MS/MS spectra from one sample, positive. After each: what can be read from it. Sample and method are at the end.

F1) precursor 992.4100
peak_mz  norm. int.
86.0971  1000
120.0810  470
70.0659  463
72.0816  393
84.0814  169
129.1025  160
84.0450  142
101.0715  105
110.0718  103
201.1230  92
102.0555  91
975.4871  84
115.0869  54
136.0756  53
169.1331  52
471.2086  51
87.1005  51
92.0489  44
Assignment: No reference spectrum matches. No formula scored well. By mass alone: 129.1025 C6H13N2O+, 115.0869 C5H11N2O+, 102.0555 C4H8NO2+, 101.0715 C4H9N2O+, 86.0971 C5H12N+, 84.0814 C5H10N+, 84.0450 C4H6NO+, 72.0816 C4H10N+, 70.0659 C4H8N+. It comes off at 8.7 min.

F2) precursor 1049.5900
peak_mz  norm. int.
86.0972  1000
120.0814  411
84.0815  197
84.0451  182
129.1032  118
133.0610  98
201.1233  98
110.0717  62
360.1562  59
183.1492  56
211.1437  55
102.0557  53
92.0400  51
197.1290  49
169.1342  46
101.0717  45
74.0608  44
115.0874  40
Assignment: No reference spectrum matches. No formula scored well. By mass alone: 129.1032 C6H13N2O+, 110.0717 C5H8N3+, 102.0557 C4H8NO2+, 86.0972 C5H12N+, 84.0815 C5H10N+, 84.0451 C4H6NO+. It comes off at 8.7 min.

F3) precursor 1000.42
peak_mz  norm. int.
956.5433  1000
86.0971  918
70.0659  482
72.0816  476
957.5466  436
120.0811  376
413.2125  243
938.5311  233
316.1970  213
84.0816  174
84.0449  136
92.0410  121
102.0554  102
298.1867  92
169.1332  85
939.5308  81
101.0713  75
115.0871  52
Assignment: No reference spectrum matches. No formula scored well. By mass alone: 115.0871 C5H11N2O+, 102.0554 C4H8NO2+, 101.0713 C4H9N2O+, 86.0971 C5H12N+, 84.0816 C5H10N+, 84.0449 C4H6NO+, 72.0816 C4H10N+, 70.0659 C4H8N+. It comes off at 8.7 min.

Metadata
Species: Nostoc punctiforme
Acquired on: Q Exactive
Preparation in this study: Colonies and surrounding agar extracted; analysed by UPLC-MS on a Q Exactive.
Study design: Nostoc punctiforme wild type and a pks2 knockout mutant were grown on nitrogen-replete (BG11) and nitrogen-free (BG110) agar. Colonies and surrounding agar were extracted to compare metabolite profiles between mutant and wild type.
Strain: ATCC 29133 (PCC 73102)
Genotype: wild type
Data set: Nostoc punctiforme ATCC 29133
